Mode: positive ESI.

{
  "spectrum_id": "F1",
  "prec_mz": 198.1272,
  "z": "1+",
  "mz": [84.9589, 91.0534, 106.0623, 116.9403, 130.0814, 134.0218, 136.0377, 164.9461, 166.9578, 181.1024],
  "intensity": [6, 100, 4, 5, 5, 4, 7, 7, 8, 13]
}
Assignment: Composition C14H16N+; not identified further. Likely class: Benzene and substituted derivatives. A better scan would help confirm this. RT = 485 s.
Annotated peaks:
- 91.0534 C7H7+
- 181.1024 C14H13+

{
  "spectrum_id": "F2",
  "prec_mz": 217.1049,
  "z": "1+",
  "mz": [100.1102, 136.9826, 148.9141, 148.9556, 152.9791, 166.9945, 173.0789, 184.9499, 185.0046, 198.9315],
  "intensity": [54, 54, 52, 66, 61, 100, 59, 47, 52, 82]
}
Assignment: Formula: undetermined. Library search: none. RT = 499 s

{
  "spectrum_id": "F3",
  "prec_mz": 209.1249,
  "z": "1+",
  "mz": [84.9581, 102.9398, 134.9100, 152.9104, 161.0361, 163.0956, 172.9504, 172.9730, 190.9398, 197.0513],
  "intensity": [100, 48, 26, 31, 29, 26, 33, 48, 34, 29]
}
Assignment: Formula: undetermined. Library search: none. RT = 524 s

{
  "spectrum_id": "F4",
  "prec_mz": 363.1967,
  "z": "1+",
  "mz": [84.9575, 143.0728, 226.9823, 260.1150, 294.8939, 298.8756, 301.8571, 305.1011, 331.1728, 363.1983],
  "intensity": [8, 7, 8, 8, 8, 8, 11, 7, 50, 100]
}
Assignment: Neutral losses: CH4O to 331.1728. Formula: undetermined. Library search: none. RT = 541 s

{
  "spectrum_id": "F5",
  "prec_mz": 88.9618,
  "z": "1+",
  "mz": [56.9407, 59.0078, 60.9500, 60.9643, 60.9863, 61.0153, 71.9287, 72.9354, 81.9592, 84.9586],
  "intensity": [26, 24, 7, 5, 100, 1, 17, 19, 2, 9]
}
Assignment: Likely inorganic or metal-containing ion. RT = 551 s

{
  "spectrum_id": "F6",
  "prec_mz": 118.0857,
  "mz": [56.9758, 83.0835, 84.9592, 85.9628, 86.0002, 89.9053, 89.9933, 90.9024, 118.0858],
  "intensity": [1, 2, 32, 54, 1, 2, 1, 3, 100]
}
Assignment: Likely inorganic or metal-containing ion. RT = 554 s

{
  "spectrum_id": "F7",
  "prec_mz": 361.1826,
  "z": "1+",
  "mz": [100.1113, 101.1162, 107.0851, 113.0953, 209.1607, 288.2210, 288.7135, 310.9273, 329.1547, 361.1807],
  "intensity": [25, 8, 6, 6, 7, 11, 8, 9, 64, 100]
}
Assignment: Neutral losses: CH4O to 329.1547. Formula: undetermined. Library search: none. RT = 559 s

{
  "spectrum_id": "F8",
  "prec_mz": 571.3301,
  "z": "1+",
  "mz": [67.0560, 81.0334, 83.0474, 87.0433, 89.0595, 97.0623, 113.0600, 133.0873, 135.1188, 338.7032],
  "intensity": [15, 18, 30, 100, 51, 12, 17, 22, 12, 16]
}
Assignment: Formula: undetermined. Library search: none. RT = 572 s

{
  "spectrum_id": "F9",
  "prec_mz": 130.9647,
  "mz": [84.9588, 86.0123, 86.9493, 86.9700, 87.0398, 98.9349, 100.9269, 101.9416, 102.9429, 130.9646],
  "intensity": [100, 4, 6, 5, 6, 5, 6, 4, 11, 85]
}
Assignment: Likely inorganic or metal-containing ion. A better scan would help confirm this. RT = 575 s

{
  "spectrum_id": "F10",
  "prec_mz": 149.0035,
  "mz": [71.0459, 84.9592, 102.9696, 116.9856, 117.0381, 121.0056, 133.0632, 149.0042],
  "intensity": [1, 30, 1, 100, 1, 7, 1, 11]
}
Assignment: Likely inorganic or metal-containing ion. RT = 578 s

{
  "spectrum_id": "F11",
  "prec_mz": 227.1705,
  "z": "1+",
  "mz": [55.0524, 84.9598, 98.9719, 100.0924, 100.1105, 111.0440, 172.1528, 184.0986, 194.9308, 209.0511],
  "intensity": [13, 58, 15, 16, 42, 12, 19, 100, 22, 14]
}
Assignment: Formula: undetermined. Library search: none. RT = 585 s

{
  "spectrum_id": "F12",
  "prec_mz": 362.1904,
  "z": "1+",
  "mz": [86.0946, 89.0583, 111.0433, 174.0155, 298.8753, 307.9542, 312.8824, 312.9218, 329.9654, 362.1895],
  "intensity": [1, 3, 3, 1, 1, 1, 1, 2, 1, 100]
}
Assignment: Formula: undetermined. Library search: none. RT = 590 s

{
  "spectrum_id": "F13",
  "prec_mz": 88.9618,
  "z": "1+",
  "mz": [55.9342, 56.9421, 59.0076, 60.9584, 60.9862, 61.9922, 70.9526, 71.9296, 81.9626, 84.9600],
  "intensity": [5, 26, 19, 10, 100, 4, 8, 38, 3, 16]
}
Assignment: Likely inorganic or metal-containing ion. RT = 601 s

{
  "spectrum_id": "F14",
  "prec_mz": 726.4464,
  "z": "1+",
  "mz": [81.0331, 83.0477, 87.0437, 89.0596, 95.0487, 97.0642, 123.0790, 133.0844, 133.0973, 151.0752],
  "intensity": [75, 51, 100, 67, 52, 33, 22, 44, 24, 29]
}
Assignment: Formula: undetermined. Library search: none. RT = 601 s

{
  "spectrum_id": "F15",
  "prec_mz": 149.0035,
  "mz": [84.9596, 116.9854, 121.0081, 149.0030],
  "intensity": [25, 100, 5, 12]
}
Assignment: Likely inorganic or metal-containing ion. RT = 609 s

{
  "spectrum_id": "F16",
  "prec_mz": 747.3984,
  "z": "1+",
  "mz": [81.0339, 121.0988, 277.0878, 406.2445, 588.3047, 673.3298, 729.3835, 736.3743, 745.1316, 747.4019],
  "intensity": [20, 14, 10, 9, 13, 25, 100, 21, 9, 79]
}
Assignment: Neutral losses: H2O to 729.3835. Formula: undetermined. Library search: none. RT = 612 s

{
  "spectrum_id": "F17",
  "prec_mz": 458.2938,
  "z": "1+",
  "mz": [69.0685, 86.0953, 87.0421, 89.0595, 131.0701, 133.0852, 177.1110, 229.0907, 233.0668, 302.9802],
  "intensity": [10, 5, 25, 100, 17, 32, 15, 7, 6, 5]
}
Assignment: Ion C20H44NO10+, likely [M+NH4]+ of C20H40O10; structure open. RT = 620 s.
Chance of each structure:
- 15% 1,4,7,10,13,16,19,22,25,28-decaoxacyclotriacontane, C1COCCOCCOCCOCCOCCOCCOCCOCCOCCO1 as [M+NH4]+
- 11% NCCOCCOCCOCCOCCOCCOCCOCCOCCOCCO as [M+H]+
- 8% C=COCCOCCOCCOCCOCCOCCOCCOCCOCCO as [M+NH4]+ (in silico)
- 66% something else
Annotated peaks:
- 69.0685 C5H9+
- 87.0421 C4H7O2+
- 89.0595 C4H9O2+
- 131.0701 C6H11O3+
- 133.0852 C6H13O3+
- 177.1110 C8H17O4+
- 229.0907 C7H17O8+
- 233.0668 C9H13O7+

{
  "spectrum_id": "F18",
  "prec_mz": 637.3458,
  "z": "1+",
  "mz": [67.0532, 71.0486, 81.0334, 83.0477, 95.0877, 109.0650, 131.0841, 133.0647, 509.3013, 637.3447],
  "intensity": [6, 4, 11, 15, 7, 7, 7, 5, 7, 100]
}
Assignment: Formula: undetermined. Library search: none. RT = 631 s

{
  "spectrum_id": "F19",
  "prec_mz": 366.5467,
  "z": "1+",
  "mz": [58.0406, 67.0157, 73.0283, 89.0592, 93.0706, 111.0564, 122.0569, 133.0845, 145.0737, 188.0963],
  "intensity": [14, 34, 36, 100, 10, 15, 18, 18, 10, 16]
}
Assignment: Formula: undetermined. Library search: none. RT = 681 s

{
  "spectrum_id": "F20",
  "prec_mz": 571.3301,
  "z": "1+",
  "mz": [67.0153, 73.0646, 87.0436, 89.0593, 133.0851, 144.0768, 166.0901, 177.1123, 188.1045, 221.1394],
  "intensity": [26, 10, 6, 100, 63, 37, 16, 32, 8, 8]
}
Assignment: Formula: undetermined. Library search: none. RT = 684 s

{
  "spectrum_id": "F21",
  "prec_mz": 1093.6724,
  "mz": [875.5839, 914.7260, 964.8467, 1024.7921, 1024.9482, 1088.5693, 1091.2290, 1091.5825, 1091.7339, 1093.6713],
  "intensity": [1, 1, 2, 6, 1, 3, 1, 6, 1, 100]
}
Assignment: Ion formula probably C48H102NO25+. What was isolated is the M+1 isotope of that ion. RT = 685 s

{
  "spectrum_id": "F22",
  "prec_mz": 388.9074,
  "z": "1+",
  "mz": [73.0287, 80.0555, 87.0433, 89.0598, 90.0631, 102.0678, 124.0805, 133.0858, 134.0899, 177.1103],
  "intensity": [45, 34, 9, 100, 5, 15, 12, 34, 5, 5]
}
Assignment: Formula: undetermined. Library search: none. RT = 694 s

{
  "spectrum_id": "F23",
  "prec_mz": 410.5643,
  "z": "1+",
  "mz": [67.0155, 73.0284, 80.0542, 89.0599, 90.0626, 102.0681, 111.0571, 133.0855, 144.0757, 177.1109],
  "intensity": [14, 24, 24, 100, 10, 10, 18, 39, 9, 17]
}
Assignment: Formula: undetermined. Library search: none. RT = 697 s

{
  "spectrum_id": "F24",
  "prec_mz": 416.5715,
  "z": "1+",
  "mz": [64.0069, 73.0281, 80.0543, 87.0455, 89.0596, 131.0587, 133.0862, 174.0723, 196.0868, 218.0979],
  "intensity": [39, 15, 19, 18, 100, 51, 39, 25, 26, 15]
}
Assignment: Formula: undetermined. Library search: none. RT = 701 s

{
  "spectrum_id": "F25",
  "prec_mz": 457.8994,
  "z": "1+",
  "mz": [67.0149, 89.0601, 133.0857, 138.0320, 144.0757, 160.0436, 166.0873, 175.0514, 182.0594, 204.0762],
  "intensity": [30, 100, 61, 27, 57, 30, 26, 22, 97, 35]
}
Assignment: Formula: undetermined. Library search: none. RT = 712 s

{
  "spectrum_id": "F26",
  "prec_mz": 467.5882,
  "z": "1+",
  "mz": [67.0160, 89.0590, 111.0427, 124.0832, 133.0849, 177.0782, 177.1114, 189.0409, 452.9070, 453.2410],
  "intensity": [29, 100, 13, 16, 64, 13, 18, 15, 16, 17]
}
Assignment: Formula: undetermined. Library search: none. RT = 715 s

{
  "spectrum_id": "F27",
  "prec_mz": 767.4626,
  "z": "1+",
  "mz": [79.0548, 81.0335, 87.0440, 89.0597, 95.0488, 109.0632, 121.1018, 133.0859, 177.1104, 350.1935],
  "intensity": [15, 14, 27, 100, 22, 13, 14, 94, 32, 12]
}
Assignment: Formula: undetermined. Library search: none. RT = 743 s

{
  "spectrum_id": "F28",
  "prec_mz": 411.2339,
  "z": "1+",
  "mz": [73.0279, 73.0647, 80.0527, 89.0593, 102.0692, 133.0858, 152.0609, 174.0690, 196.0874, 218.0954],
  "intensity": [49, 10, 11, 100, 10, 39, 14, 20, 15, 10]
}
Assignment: Formula candidates: C17H35N2O9+ (score 0.09, explains 88%). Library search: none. RT = 743 s

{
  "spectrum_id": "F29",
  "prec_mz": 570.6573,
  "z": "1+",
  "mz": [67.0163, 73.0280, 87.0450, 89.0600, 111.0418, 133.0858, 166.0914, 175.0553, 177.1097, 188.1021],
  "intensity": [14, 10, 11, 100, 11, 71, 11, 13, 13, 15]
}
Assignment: Formula: undetermined. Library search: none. RT = 747 s

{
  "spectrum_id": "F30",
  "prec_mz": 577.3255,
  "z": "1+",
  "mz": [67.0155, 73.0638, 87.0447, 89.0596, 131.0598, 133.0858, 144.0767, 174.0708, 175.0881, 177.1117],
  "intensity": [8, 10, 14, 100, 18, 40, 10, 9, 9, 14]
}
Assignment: Formula: undetermined. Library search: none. RT = 748 s

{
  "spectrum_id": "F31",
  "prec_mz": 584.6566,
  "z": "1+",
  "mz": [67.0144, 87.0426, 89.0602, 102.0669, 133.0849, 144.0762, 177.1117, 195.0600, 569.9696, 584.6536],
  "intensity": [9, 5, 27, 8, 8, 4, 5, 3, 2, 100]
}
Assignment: Formula: undetermined. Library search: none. RT = 749 s

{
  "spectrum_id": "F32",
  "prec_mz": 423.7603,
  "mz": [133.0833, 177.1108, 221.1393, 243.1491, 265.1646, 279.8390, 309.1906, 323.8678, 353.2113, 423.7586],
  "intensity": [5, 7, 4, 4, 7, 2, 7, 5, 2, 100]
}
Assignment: Formula: undetermined. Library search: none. RT = 750 s

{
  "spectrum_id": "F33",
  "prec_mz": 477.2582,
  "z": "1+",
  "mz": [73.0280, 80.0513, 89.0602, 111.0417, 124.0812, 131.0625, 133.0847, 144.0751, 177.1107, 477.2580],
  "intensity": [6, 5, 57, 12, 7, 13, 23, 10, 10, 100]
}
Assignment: Formula: undetermined. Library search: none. RT = 761 s

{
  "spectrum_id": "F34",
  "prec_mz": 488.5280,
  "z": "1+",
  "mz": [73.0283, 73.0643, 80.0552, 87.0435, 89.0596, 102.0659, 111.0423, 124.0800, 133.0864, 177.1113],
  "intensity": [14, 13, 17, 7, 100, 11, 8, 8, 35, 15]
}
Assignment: Formula: undetermined. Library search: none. RT = 765 s

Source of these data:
Species: Mus musculus
Mass spectrometer: 6545 Q-TOF LC/MS
Treatment: ARDS, LPS
Latitude and longitude as deposited: 40.00 N, 83.02 W
Material: bronchoalveolar lavage fluid
Extract: chloroform-methanol-water (1:3:1)
Health: ARDS
Title: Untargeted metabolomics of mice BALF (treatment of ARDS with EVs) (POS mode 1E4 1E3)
